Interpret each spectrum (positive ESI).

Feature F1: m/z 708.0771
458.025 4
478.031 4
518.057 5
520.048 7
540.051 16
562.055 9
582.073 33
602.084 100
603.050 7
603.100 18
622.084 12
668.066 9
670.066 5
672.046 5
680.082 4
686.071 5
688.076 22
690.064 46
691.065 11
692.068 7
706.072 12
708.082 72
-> Neutral losses: H2O to 690.064, HF to 688.076. Eluted at 1.1 min.

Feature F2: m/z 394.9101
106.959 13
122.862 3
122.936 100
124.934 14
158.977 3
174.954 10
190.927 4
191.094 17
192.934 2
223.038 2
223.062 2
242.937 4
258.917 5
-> Reads as inorganic or metal-containing ion. (p = 0.80). Eluted at 1.2 min.

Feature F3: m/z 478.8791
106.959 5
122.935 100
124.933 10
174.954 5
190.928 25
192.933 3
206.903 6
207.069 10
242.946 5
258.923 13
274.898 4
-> Reads as inorganic or metal-containing ion. (p = 0.80). Eluted at 1.2 min.

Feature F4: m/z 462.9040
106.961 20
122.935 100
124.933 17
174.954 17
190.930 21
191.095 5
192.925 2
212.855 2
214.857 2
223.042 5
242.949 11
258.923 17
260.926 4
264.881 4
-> Reads as inorganic or metal-containing ion. (p = 0.80). Eluted at 1.2 min.

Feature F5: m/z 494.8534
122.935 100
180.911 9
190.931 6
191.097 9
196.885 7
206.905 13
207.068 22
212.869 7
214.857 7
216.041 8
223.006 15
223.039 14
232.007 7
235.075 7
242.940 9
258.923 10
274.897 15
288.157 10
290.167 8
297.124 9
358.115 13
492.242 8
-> Reads as inorganic or metal-containing ion. This scan alone may not settle the call. (p = 0.73). Eluted at 1.3 min.

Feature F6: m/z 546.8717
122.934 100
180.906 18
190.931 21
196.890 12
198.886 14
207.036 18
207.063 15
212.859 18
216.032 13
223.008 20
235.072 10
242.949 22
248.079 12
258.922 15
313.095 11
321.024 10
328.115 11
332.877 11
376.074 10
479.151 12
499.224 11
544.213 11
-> Reads as inorganic or metal-containing ion. This scan alone may not settle the call. (p = 0.59). Eluted at 1.3 min.

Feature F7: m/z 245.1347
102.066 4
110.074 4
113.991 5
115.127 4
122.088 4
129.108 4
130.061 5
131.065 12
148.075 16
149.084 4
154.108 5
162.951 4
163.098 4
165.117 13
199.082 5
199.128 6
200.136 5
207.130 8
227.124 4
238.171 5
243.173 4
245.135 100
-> Neutral losses: H2O to 227.124, CH2O2 to 199.128. Eluted at 1.7 min.

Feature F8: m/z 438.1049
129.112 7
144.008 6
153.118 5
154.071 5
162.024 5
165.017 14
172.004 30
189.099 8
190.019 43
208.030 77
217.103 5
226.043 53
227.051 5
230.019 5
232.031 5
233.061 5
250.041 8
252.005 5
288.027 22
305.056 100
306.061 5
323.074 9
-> Tentative formulas, best first: C19H20NO11+ (94% of fragment height). Eluted at 1.8 min.

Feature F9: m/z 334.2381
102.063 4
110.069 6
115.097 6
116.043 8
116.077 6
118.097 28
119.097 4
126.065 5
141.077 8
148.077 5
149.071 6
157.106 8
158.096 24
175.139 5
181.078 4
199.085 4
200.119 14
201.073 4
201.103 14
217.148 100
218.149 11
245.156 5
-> Ion formula probably C20H32NO3+. (p = 0.77). Eluted at 1.9 min.
Peak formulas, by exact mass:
245.156 C16H21O2+ (loss of C4H11NO)
158.096 C11H12N+ (loss of C9H20O3)
148.077 C9H10NO+ (loss of C11H22O2)

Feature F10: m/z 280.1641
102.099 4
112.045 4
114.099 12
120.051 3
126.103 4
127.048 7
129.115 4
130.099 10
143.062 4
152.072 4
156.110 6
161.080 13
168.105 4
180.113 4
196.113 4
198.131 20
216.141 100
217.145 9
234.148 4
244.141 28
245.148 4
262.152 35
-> Neutral losses: H2O to 262.152, 2 H2O to 244.141. Eluted at 2.3 min.

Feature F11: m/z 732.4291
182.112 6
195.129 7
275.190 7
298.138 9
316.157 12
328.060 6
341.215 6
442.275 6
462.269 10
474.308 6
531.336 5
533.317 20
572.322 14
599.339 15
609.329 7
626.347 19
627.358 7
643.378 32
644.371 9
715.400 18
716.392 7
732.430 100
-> Tentative formulas, best first: C35H62N3O13+ (96% of fragment height). Neutral losses: NH3 to 715.400. Eluted at 3.0 min.

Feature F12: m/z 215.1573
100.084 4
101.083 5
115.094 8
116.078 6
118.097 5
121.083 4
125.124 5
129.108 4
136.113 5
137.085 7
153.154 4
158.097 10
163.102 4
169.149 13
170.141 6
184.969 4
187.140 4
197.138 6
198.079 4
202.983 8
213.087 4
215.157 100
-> Low-mass fragments fit 136.113 C9H14N+, 118.097 C4H12N3O+. Eluted at 3.1 min.

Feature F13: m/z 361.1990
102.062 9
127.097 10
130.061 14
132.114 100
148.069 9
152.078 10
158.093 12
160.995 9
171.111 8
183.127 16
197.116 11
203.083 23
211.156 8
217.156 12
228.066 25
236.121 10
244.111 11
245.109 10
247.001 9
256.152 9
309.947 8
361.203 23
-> Low-mass fragments fit 132.114 C5H14N3O+. Eluted at 3.2 min.

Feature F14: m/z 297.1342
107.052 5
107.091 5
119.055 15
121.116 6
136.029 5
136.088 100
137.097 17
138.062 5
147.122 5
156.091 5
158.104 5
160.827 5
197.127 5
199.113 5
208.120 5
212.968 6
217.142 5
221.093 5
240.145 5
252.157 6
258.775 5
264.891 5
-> Tentative formulas, best first: C16H17N4O2+ (59% of fragment height). Eluted at 3.4 min.

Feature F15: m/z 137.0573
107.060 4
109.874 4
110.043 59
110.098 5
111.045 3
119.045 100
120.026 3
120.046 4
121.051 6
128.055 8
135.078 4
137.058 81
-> Ion formula probably C6H10NaO2+. This scan alone may not settle the call. (p = 0.70). Eluted at 3.5 min.
Peak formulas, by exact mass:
137.058 C6H10NaO2+ precursor
119.045 C6H8NaO+ (loss of H2O)

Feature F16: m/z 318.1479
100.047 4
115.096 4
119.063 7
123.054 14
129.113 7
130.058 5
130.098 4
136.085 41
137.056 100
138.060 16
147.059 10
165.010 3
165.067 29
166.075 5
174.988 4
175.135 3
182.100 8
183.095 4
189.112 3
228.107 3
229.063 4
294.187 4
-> Tentative formulas, best first: C13H24N3O4S+ (84% of fragment height). Eluted at 3.6 min.

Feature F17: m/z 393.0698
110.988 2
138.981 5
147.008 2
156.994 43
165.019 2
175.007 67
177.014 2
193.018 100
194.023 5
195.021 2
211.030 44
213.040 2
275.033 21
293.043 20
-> Tentative formulas, best first: C13H18N2O10P+ (96% of fragment height). Eluted at 3.9 min.

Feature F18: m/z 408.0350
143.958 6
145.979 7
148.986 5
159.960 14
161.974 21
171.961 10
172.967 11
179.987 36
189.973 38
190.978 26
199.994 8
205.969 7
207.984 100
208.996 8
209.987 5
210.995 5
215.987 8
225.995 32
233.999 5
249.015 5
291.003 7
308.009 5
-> Reads as inorganic or metal-containing ion. (p = 0.80). Eluted at 3.9 min.

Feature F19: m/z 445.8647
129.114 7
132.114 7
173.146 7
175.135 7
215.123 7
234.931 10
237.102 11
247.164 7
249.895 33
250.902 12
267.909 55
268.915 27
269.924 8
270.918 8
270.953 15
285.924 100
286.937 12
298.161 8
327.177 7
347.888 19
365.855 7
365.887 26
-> Reads as inorganic or metal-containing ion. This scan alone may not settle the call. (p = 0.74). Eluted at 4.2 min.

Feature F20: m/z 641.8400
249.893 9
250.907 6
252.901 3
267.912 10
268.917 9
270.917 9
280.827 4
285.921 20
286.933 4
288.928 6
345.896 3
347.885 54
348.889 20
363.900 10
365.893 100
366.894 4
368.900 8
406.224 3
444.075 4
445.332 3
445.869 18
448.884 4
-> Reads as inorganic or metal-containing ion. (p = 0.80). Eluted at 4.3 min.

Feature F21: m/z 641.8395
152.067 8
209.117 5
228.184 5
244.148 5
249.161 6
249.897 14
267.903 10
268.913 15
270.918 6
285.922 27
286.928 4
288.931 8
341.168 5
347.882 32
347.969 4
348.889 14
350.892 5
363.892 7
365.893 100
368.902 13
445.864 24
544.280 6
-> Reads as inorganic or metal-containing ion. (p = 0.80). Eluted at 4.9 min.

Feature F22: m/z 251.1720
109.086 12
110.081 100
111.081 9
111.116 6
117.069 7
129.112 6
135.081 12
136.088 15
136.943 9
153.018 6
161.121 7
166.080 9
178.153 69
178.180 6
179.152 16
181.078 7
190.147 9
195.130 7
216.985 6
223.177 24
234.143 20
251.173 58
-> Neutral losses: NH3 to 234.143, CO to 223.177. Low-mass fragments fit 111.116 C8H15+. Eluted at 5.2 min.

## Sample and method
Organism listed for the study: Colostethus panamansis
MS platform: maXis
This injection: medium: R2A broth; setting: dorsal skin; extract: ethyl acetate
Title: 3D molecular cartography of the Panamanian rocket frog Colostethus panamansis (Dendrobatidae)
